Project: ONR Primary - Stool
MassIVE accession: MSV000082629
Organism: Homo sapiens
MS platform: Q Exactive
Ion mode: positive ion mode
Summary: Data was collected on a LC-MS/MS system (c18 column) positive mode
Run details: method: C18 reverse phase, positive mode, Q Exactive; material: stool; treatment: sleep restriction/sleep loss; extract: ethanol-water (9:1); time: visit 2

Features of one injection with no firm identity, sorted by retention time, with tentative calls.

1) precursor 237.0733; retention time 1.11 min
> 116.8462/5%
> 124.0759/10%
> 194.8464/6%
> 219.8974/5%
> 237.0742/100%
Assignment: Tentative composition C10H14NaO5+. Another ion of the same compound would help confirm this.

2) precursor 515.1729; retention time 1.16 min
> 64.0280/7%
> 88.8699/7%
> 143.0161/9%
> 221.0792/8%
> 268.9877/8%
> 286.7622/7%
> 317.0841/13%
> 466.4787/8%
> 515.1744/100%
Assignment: Tentative composition C21H32NaO13+.

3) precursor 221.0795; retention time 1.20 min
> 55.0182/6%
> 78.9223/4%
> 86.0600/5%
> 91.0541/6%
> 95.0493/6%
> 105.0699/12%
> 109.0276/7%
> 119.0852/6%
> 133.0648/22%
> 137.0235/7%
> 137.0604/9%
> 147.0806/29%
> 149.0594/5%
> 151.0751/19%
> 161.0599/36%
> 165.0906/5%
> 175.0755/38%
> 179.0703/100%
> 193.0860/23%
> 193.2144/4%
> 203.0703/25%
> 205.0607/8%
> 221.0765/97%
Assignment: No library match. Formula: undetermined. Losses from the precursor: H2O to 203.0703, CO to 193.0860, C2H2O to 179.0703. Fragments with one fitting formula: 119.0852 C9H11+, 105.0699 C8H9+, 95.0493 C6H7O+, 91.0541 C7H7+, 86.0600 C4H8NO+, 55.0182 C3H3O+.

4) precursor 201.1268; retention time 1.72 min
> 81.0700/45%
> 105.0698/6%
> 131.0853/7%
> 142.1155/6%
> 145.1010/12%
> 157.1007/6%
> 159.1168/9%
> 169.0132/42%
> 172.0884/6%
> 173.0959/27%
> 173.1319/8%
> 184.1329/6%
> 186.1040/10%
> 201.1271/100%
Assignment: Tentative composition C14H17O+. (p = 0.79).
Annotated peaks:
m/z 81.0700 C6H9+
m/z 105.0698 C8H9+
m/z 131.0853 C10H11+
m/z 145.1010 C11H13+
m/z 157.1007 C12H13+
m/z 159.1168 C12H15+
m/z 172.0884 C12H12O+•
m/z 173.0959 C12H13O+
m/z 173.1319 C13H17+
m/z 186.1040 C13H14O+•
m/z 201.1271 C14H17O+ precursor

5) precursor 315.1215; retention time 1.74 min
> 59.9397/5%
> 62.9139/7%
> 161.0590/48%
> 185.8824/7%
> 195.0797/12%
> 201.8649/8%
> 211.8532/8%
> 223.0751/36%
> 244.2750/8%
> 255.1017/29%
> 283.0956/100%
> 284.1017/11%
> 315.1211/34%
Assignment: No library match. Formula: undetermined. Losses from the precursor: CH4O to 283.0956, C2H4O2 to 255.1017.

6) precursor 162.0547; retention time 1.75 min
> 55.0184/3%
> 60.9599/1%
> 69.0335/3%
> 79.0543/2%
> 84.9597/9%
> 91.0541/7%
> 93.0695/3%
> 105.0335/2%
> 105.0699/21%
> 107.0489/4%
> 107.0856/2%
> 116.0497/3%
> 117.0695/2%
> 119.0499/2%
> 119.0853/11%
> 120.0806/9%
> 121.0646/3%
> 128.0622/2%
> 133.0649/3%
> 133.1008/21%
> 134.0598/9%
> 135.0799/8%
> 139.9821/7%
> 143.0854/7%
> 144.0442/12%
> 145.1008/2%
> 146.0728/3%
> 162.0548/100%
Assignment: Tentative composition C9H8NO2+.

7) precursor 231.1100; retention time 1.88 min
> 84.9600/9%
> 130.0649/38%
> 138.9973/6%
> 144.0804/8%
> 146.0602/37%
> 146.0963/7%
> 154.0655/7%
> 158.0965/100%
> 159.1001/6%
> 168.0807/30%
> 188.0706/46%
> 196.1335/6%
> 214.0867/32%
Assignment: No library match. Tentative formulas, best first: C11H16N2NaO2+ (52% of fragment height). Fragments with one fitting formula: 146.0963 C10H12N+.

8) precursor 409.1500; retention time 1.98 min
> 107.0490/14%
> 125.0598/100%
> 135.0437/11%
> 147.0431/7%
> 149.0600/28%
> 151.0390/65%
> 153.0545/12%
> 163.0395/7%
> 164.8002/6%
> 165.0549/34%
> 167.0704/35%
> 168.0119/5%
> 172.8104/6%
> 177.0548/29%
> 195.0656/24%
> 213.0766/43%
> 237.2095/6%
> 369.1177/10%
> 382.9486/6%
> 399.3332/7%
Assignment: C20H25O9+; most likely C20H24O9 as [M+H]+. No structure assigned. (p = 0.86).
Annotated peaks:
m/z 107.0490 C7H7O+
m/z 125.0598 C7H9O2+
m/z 135.0437 C8H7O2+
m/z 147.0431 C9H7O2+
m/z 149.0600 C9H9O2+
m/z 151.0390 C8H7O3+
m/z 153.0545 C8H9O3+
m/z 163.0395 C9H7O3+
m/z 165.0549 C9H9O3+
m/z 167.0704 C9H11O3+
m/z 177.0548 C10H9O3+
m/z 195.0656 C10H11O4+
m/z 213.0766 C10H13O5+
m/z 369.1177 C17H21O9+
Candidates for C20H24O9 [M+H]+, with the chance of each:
COc1cc(C(=O)C(CO)Oc2ccc(C(O)C(O)CO)cc2OC)ccc1O (in silico), p=0.08
COc1cc(C(O)C(CO)Oc2c(OC)cc(C(=O)CO)cc2OC)ccc1O, p=0.03
something else, p=0.89

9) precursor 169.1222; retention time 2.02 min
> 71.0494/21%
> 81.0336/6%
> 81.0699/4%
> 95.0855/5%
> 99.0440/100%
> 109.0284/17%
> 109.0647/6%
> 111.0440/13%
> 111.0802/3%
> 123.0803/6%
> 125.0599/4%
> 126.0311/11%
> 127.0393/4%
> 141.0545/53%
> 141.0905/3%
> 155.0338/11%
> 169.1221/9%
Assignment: C10H17O2+; most likely C10H16O2 as [M+H]+. No structure assigned. (p = 0.86).
Annotated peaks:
m/z 71.0494 C4H7O+
m/z 81.0336 C5H5O+
m/z 95.0855 C7H11+
m/z 99.0440 C5H7O2+
m/z 109.0647 C7H9O+
m/z 111.0440 C6H7O2+
m/z 169.1221 C10H17O2+ precursor

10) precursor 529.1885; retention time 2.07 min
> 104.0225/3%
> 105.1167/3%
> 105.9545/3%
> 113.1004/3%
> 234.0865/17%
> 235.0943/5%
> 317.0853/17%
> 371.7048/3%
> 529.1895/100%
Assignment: C22H34NaO13+; most likely C22H34O13 as [M+Na]+. No structure assigned.

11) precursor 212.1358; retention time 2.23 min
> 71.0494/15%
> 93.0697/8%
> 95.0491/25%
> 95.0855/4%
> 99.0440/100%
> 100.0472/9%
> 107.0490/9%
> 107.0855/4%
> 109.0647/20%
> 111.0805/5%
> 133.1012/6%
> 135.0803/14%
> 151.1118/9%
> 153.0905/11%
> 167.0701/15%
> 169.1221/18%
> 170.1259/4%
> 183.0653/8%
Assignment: Composition C12H19O3+; not identified further. What was isolated is the M+1 isotope of that ion. (p = 0.98)

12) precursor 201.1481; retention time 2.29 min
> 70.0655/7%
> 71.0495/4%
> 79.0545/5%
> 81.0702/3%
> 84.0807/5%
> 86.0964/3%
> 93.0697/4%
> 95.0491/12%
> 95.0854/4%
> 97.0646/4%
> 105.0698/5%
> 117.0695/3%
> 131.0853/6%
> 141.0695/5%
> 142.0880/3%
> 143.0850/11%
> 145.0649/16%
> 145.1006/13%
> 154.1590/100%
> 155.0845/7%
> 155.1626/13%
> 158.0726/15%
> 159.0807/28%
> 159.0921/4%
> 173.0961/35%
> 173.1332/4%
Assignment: Tentative composition C11H21O3+. Much of the strong signal is not assigned to this ion.

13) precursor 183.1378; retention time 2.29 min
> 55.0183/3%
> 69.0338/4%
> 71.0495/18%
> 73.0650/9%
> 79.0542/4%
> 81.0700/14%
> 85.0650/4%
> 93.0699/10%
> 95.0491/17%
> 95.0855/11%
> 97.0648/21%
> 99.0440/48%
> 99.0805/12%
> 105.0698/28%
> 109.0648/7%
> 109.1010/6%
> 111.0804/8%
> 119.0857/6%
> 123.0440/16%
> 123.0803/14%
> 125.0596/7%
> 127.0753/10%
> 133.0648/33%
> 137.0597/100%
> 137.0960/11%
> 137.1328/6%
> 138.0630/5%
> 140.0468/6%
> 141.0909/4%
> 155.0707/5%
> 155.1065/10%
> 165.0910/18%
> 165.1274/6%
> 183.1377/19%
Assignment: C11H19O2+; most likely C11H18O2 as [M+H]+. No structure assigned. (p = 0.81).
Annotated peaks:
m/z 71.0495 C4H7O+
m/z 73.0650 C4H9O+
m/z 81.0700 C6H9+
m/z 85.0650 C5H9O+
m/z 93.0699 C7H9+
m/z 95.0491 C6H7O+
m/z 95.0855 C7H11+
m/z 97.0648 C6H9O+
m/z 99.0440 C5H7O2+
m/z 99.0805 C6H11O+
m/z 105.0698 C8H9+
m/z 109.0648 C7H9O+
m/z 109.1010 C8H13+
m/z 111.0804 C7H11O+
m/z 119.0857 C9H11+
m/z 125.0596 C7H9O2+
m/z 127.0753 C7H11O2+
m/z 137.0960 C9H13O+
m/z 137.1328 C10H17+
m/z 141.0909 C8H13O2+
m/z 155.1065 C9H15O2+
m/z 165.1274 C11H17O+
m/z 183.1377 C11H19O2+ precursor

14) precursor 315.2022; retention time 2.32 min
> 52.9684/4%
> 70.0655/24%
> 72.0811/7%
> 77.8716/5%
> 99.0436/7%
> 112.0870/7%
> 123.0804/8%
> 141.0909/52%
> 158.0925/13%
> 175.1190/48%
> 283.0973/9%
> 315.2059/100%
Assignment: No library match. Tentative formulas, best first: C14H27N4O4+ (82% of fragment height). Top candidate: [M+H]+ of C14H26N4O4. Under C14H27N4O4+: main product ions: 175.1190 C6H15N4O2+, 158.0925 C6H12N3O2+, 141.0909 C8H13O2+, 112.0870 C5H10N3+, 99.0436 C5H7O2+, 72.0811 C4H10N+, 70.0655 C4H8N+.

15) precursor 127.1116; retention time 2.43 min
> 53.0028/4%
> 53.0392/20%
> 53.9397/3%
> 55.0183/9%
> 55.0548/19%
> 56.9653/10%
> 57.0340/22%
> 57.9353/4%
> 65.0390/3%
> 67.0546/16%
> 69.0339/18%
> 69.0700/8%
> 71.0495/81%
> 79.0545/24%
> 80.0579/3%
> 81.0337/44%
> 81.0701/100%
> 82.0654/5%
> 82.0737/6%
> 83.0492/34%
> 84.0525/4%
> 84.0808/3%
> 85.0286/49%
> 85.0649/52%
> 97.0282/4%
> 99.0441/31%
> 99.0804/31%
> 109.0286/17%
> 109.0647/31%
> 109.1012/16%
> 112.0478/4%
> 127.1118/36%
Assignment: C8H15O+; most likely C8H14O as [M+H]+. No structure assigned. (p = 0.89).
Annotated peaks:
m/z 53.0392 C4H5+
m/z 55.0183 C3H3O+
m/z 55.0548 C4H7+
m/z 57.0340 C3H5O+
m/z 67.0546 C5H7+
m/z 69.0339 C4H5O+
m/z 69.0700 C5H9+
m/z 71.0495 C4H7O+
m/z 79.0545 C6H7+
m/z 81.0701 C6H9+
m/z 83.0492 C5H7O+
m/z 85.0649 C5H9O+
m/z 99.0804 C6H11O+
m/z 109.1012 C8H13+
m/z 127.1118 C8H15O+ precursor
Candidates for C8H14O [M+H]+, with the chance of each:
Oct-1-en-3-one, C=CC(=O)CCCCC, p=0.27
3-ethenylhex-1-en-3-ol, C=CC(O)(C=C)CCC, p=0.05
octa-1,5-dien-4-ol, C=CCC(O)C=CCC, p=0.04
4-methylhepta-1,6-dien-4-ol, C=CCC(C)(O)CC=C, p=0.04
something else, p=0.60

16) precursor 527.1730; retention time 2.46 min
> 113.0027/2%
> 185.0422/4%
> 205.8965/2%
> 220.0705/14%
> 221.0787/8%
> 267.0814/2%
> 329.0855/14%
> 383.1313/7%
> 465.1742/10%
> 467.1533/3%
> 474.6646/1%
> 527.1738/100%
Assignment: C22H32NaO13+; most likely C22H32O13 as [M+Na]+. No structure assigned. Likely class: Saccharolipids. (p = 0.97).
Annotated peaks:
m/z 185.0422 C6H10NaO5+
m/z 220.0705 C10H13NaO4+•
m/z 221.0787 C10H14NaO4+
m/z 267.0814 C20H11O+
m/z 383.1313 C16H24NaO9+
m/z 465.1742 C21H30NaO10+
m/z 467.1533 C20H28NaO11+
m/z 527.1738 C22H32NaO13+ precursor
Candidates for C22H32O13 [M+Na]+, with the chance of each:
COc1cc(CCO)cc(OC)c1OC1OC(COC(=O)CC(C)(O)CC(=O)O)C(O)C(O)C1O (in silico), p=0.10
COc1cc(CC(O)CO)ccc1OC1OC(COC(=O)CC(C)(O)CC(=O)O)C(O)C(O)C1O (in silico), p=0.04
something else, p=0.86
